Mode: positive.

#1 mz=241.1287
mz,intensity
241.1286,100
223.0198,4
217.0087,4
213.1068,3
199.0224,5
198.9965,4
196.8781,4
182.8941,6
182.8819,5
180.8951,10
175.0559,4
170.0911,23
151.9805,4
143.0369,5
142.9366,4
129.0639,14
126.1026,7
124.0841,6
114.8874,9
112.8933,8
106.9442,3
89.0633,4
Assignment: Ion formula probably C10H17N4O3+. A better scan would help confirm this. Retention time: 13 s.

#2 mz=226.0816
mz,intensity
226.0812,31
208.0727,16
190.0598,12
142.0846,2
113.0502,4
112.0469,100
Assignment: The ion is C9H12N3O4+. A better scan would help confirm this. Retention time: 17 s.

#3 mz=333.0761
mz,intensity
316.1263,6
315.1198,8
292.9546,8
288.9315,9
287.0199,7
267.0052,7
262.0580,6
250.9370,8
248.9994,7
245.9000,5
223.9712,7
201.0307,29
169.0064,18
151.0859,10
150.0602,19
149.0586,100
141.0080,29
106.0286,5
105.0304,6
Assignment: Neutral losses: C5H8O4 to 201.0307. Retention time: 110 s.

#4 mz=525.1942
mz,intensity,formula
525.1973,9,C21H29N6O10+ precursor
523.1732,42,
522.1491,36,
415.1096,10,
394.1590,16,
393.1530,100,
383.4032,10,
375.1412,9,
361.1391,11,
348.1311,16,
348.0974,9,C19H14N3O4+
347.1354,12,
346.1245,56,
313.1617,9,
312.1330,11,C17H18N3O3+
301.1021,12,
300.1093,16,
285.1055,9,
240.0850,14,
225.0937,13,
216.0861,24,
161.0546,14,
Assignment: Ion formula probably C21H29N6O10+. A better scan would help confirm this. Retention time: 141 s.
Candidates for C21H28N6O10 [M+H]+, with the chance of each: COC(=O)NC(C(=O)OC)C(O)Cc1c(C)nc2n(C)c3c(ncn3C3OC(CO)C(O)C3O)c(=O)n12, p=0.25; COC(=O)NC(CCc1c(CO)nc2n(C)c3c(ncn3C3OC(CO)C(O)C3O)c(=O)n12)C(=O)OC (in silico), p=0.04; not listed, p=0.71

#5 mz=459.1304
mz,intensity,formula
421.1333,6,
401.0428,6,
397.0394,6,
383.3497,6,
356.2459,9,
344.1385,7,C13H22N5O4S+
329.0900,11,
328.0919,15,
327.0842,100,
315.1326,6,
307.3835,8,
296.8736,6,
291.3038,6,
231.1750,7,
209.0331,15,
208.0266,20,
201.0869,7,
187.0572,6,
184.0448,6,
182.0468,28,
167.0641,7,
120.0621,7,
Assignment: [M+H]+ of C16H22N6O8S; best candidate, uncertain: CSc1nc(NC(=O)NC(C(=O)O)C(C)O)c2ncn(C3OC(CO)C(O)C3O)c2n1. Retention time: 142 s.
Candidates for C16H22N6O8S [M+H]+, with the chance of each: CSc1nc(NC(=O)NC(C(=O)O)C(C)O)c2ncn(C3OC(CO)C(O)C3O)c2n1, p=0.54; not listed, p=0.46

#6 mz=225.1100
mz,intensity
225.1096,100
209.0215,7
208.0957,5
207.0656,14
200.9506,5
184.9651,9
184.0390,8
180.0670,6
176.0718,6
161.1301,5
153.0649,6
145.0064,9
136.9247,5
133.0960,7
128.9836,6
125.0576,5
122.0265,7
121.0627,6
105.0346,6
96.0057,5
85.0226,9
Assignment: Ion formula probably C12H17O4+. A better scan would help confirm this. Retention time: 149 s.

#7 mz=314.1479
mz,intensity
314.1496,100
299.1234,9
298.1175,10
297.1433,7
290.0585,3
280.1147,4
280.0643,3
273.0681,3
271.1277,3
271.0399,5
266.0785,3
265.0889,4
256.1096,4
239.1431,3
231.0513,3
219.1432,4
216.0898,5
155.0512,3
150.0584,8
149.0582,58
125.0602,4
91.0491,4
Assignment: Ion formula probably C19H21O4+. What was isolated is the M+1 isotope of that ion. Retention time: 152 s.

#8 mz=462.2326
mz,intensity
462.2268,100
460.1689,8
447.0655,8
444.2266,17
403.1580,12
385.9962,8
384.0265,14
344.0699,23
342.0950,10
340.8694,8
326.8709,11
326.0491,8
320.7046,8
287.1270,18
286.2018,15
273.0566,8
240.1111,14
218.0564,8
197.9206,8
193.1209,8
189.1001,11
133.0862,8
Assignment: Neutral losses: C3H9N to 403.1580, C6H8O6 to 286.2018. Retention time: 160 s.

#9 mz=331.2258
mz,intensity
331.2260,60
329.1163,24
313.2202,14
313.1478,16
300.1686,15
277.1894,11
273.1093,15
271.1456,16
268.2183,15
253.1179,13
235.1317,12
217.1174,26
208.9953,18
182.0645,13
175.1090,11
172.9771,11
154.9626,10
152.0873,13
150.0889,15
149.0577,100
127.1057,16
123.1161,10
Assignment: Ion formula probably C21H31O3+. A better scan would help confirm this. Retention time: 176 s.

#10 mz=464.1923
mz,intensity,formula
464.1939,100,C23H30NO9+ precursor
462.2370,4,
418.1566,3,
347.1336,4,C15H23O9+
331.2343,3,
327.0402,3,
306.8539,3,
289.2072,4,
289.1667,26,
288.1599,85,C17H22NO3+
288.0905,3,
249.1689,3,
249.1092,2,
245.0893,3,
239.1409,3,
238.8922,2,
235.1655,3,
211.0583,5,C10H11O5+
203.0676,18,C12H11O3+
186.0962,3,
165.9882,2,
143.0300,3,
Assignment: Ion C23H30NO9+, likely [M+H]+ of C23H29NO9; structure open. Class: Organooxygen compounds. Retention time: 180 s.
Candidates for C23H29NO9 [M+H]+, with the chance of each: COc1cc(C=CC=CC(=O)N2CCCCC2)ccc1OC1OC(C(=O)O)C(O)C(O)C1O (in silico), p=0.20; not listed, p=0.80

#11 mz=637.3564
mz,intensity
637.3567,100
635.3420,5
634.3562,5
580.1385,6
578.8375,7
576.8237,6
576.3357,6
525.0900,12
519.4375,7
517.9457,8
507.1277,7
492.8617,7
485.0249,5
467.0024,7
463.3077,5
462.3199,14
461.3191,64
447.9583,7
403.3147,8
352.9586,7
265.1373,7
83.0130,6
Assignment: The ion is C32H54NaO11+. Another ion of the same compound would help confirm this. Retention time: 202 s.

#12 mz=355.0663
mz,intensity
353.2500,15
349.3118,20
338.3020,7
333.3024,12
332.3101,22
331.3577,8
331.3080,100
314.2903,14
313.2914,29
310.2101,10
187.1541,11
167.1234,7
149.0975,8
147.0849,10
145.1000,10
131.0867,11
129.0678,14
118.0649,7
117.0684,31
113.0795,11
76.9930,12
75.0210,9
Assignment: Low-mass fragments fit 118.0649 C8H8N+. Retention time: 345 s.

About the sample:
Organism or sample type: Homo sapiens
Mass spectrometer: maXis
Sample metadata: clinical group: healthy; material: urine
Dataset: DrugMetabolism
